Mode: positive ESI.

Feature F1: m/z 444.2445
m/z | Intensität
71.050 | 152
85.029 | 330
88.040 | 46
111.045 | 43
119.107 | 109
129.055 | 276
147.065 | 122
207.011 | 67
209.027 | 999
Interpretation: Tentative composition C18H38NO11+. This scan alone may not settle the call. RT = 4.0 min

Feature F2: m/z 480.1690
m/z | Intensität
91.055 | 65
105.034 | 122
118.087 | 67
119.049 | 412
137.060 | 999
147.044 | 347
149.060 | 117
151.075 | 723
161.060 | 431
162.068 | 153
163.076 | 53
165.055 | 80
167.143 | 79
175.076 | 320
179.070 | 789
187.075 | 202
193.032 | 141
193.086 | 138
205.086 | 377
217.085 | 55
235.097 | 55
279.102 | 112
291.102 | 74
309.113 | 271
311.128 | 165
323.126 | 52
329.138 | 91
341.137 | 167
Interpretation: Tentative composition C23H30NO8S+. Confidence 0.79. RT = 4.1 min.
Peaks:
  329.138 C19H21O5+
  311.128 C19H19O4+
  309.113 C19H17O4+
  279.102 C18H15O3+
  235.097 C13H15O4+
  217.085 C13H13O3+
  205.086 C12H13O3+
  193.086 C11H13O3+
  193.032 C10H9O2S+
  187.075 C12H11O2+
  179.070 C10H11O3+
  175.076 C11H11O2+
  167.143 C11H19O+
  165.055 C9H9O3+
  163.076 C10H11O2+
  162.068 C10H10O2+•
  161.060 C10H9O2+
  151.075 C9H11O2+
  149.060 C9H9O2+
  147.044 C9H7O2+
  137.060 C8H9O2+
  119.049 C8H7O+
  118.087 C5H12NO2+
  105.034 C7H5O+
  91.055 C7H7+

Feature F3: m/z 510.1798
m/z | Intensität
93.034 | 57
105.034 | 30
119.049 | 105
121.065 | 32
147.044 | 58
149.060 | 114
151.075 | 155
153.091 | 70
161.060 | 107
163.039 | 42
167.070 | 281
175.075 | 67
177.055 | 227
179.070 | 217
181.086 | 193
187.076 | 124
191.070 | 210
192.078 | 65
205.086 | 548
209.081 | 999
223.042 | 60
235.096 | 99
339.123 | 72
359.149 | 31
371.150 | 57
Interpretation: Tentative composition C24H32NO9S+. Confidence 0.79. RT = 4.0 min.
Peaks:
  371.150 C21H23O6+
  339.123 C20H19O5+
  235.096 C13H15O4+
  209.081 C11H13O4+
  205.086 C12H13O3+
  191.070 C11H11O3+
  187.076 C12H11O2+
  181.086 C10H13O3+
  179.070 C10H11O3+
  177.055 C10H9O3+
  175.075 C11H11O2+
  167.070 C9H11O3+
  163.039 C9H7O3+
  161.060 C10H9O2+
  153.091 C9H13O2+
  151.075 C9H11O2+
  149.060 C9H9O2+
  147.044 C9H7O2+
  119.049 C8H7O+
  93.034 C6H5O+

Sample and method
Species named by the depositors: Viridiplantae
Instrument: Orbitrap Fusion
Run details: setting: botanical garden, adult live plants
Title: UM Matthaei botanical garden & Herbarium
